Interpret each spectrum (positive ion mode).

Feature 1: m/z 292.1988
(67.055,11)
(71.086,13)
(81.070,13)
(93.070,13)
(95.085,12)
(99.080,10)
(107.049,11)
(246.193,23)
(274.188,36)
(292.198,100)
Composition C18H27O3+; not identified further. What was isolated is the M+1 isotope of that ion. It comes off at 5.2 min.

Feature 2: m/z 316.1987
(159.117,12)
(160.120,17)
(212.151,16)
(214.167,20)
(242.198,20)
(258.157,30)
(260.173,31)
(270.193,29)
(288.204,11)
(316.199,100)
Composition C20H27O3+; not identified further. What was isolated is the M+1 isotope of that ion. It comes off at 5.2 min.

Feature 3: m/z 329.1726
(81.070,6) <C6H9+>
(95.085,8) <C7H11+>
(109.101,5) <C8H13+>
(161.059,6) <C10H9O2+>
(162.068,11) <C10H10O2+•>
(163.075,5) <C10H11O2+>
(269.190,17)
(283.169,12)
(297.076,8)
(329.172,100) <C18H26NaO4+ (precursor)>
Composition C18H26NaO4+; not identified further. This ion alone may not settle the call. (p = 0.98). It comes off at 5.2 min.

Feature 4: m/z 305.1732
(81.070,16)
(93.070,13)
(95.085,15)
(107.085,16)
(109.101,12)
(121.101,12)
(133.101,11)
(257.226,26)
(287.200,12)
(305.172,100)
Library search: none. Formula: undetermined. Small ions: 133.101 C10H13+, 109.101 C8H13+, 107.085 C8H11+, 95.085 C7H11+, 93.070 C7H9+, 81.070 C6H9+. It comes off at 5.2 min.

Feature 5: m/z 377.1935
(153.088,3) <C7H14NaO2+>
(237.109,10) <C11H18NaO4+>
(247.130,17) <C13H20NaO3+>
(251.125,35) <C12H20NaO4+>
(292.167,3)
(345.166,2)
(359.218,4)
(377.191,100) <C19H30NaO6+ (precursor)>
Ion formula probably C19H30NaO6+. (p = 0.74). It comes off at 5.2 min.
Candidates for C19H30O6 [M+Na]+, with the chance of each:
  CCCC(=O)OC1OC2OC3(C)CCC4C(C)CCC(C1C)C24OO3: 0.15
  none of these: 0.85

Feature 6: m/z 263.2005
(81.070,27) <C6H9+>
(93.070,23) <C7H9+>
(95.086,26) <C7H11+>
(107.085,29) <C8H11+>
(109.101,17) <C8H13+>
(121.101,29)
(133.101,20) <C10H13+>
(135.117,27) <C10H15+>
(147.117,20) <C11H15+>
(263.201,100) <C17H27O2+ (precursor)>
A weak lead: FA 17:3;O, C17H28O3, [M+H-H2O]+. (p = 0.54). It comes off at 5.2 min.

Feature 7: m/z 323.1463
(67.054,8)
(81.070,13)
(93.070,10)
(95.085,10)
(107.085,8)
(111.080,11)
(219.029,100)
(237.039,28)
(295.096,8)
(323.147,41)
Ion formula probably C15H24NaO6+. This scan alone may not settle the call. It comes off at 5.3 min.

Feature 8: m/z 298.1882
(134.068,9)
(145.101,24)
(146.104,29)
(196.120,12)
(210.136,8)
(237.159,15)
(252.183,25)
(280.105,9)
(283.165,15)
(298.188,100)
Ion formula probably C20H25O2+. What was isolated is the M+1 isotope of that ion. It comes off at 5.3 min.

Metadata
Source given for the study: environmental samples
Acquired on: Q Exactive
Preparation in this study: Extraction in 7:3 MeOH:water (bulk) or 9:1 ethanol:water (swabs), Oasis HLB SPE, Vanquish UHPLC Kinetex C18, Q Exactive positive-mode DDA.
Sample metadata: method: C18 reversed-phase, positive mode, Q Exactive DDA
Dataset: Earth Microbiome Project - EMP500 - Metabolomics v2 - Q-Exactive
